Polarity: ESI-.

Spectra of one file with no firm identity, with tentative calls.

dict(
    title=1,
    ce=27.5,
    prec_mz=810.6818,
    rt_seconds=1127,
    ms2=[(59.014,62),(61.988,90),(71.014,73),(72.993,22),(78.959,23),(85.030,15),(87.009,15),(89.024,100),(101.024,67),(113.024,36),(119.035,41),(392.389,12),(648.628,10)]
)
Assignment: Neutral losses: C6H10O5 to 648.628. Tentative composition C48H92NO8-. Estimated probability 0.59.

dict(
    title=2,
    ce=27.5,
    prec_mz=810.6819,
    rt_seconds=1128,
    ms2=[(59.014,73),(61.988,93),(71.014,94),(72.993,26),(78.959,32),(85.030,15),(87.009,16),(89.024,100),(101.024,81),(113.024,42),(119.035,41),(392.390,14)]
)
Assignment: Tentative composition C48H92NO8-. Estimated probability 0.59.

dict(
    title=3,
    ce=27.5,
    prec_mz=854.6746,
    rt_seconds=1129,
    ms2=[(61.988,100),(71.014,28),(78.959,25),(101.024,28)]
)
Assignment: Fragments: 101.024 C4H5O3-, 71.014 C3H3O2-. Tentative composition C49H92NO10-. Estimated probability 0.79.

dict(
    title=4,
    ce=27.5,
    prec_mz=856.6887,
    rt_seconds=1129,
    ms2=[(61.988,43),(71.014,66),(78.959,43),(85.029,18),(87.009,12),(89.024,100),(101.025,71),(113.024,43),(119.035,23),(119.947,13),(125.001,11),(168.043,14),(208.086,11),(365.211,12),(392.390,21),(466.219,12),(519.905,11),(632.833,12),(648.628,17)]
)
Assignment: Tentative composition C49H94NO10-. Estimated probability 0.73.

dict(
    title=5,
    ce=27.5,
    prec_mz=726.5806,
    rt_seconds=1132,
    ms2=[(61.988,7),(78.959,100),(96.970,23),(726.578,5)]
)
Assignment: Tentatively the lipid CerP 42:2;O2 (C42H82NO6P, [M-H]-). Estimated probability 0.54.

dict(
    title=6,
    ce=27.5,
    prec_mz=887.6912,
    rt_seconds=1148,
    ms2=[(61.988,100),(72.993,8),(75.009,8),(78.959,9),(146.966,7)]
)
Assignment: No formula scored well. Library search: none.

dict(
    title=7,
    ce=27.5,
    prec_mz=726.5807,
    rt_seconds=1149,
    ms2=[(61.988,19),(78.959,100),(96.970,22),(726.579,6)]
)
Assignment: Peaks explained: 96.970 H2O4P-, 78.959 O3P-. Tentative composition C42H81NO6P-. Class: Sphingolipids. Estimated probability 0.73.

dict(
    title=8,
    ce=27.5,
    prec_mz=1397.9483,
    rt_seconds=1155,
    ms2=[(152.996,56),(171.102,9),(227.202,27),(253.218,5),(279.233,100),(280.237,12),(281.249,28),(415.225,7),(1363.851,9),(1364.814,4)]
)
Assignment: Assigned ions: 281.249 C18H33O2-, 279.233 C18H31O2-, 227.202 C14H27O2-. Tentatively the lipid CL 68:5 (C77H140O17P2, [M-H]-). Estimated probability 0.51.

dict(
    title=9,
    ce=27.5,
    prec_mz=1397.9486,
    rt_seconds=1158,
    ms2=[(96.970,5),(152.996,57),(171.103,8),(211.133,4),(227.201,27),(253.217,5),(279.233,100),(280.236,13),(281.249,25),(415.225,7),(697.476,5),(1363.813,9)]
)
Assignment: Tentatively the lipid CL 68:5 (C77H140O17P2, [M-H]-). Estimated probability 0.52.

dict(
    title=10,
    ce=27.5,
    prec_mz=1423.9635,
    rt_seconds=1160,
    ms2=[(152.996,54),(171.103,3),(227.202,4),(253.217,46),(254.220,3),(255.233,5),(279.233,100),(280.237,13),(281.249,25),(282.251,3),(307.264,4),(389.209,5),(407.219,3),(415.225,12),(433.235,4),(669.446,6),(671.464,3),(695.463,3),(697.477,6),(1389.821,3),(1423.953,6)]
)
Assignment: C79H141O17P2-; most likely C79H142O17P2 as [M-H]-. No structure assigned. Class: Glycerophospholipids. Estimated probability 0.80.

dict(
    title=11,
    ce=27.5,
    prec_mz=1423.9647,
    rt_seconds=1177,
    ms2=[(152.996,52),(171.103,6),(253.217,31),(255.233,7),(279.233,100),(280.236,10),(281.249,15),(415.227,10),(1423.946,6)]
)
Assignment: C79H141O17P2-; most likely C79H142O17P2 as [M-H]-. No structure assigned. Class: Glycerophospholipids. Estimated probability 0.79.

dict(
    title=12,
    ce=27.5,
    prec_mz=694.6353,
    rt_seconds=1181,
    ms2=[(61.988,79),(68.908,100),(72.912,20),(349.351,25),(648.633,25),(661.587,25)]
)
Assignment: Tentative composition C43H84NO5-. Some main peaks are unassigned, so the spectrum may be mixed.

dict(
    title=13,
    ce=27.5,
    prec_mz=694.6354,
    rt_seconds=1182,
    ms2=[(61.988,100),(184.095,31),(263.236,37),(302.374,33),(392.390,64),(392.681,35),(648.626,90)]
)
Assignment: Tentative composition C43H84NO5-.

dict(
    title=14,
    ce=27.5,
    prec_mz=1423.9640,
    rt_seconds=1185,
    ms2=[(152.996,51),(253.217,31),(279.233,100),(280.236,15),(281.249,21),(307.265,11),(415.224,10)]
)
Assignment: C79H141O17P2-; most likely C79H142O17P2 as [M-H]-. No structure assigned. Class: Glycerophospholipids. Estimated probability 0.79.

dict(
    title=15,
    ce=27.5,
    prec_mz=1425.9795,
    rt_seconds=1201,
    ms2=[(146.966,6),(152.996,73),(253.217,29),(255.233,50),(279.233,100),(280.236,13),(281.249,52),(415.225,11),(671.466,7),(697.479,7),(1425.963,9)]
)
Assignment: Tentative composition C79H143O17P2-. Class: Glycerophospholipids. Estimated probability 0.69.

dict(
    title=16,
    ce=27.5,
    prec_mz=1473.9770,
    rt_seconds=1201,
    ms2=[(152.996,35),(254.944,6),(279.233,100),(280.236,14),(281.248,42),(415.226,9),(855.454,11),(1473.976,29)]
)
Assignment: Fragment formulas: 281.248 C18H33O2-, 279.233 C18H31O2-. Tentative composition C83H143O17P2-. Estimated probability 0.64.

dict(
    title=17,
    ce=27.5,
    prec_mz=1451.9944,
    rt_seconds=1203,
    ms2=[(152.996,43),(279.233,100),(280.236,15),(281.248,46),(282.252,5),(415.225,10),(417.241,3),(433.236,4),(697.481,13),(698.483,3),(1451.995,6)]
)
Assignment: Main product ions: 415.225 C21H36O6P-, 281.248 C18H33O2-, 279.233 C18H31O2-. Tentative composition C81H145O17P2-. Estimated probability 0.66.

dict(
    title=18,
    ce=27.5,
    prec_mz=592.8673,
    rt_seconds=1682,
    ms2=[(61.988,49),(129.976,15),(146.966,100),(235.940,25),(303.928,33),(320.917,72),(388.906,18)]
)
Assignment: Reads as inorganic or metal-containing ion. Estimated probability 0.80.

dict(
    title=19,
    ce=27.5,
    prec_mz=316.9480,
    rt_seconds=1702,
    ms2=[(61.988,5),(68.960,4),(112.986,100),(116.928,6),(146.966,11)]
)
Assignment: Reads as inorganic or metal-containing ion. Estimated probability 0.65.

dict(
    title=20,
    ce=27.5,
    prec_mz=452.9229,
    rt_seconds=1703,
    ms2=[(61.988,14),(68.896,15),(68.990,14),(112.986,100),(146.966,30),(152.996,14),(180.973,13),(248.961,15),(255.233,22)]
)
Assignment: Reads as inorganic or metal-containing ion. Estimated probability 0.80.
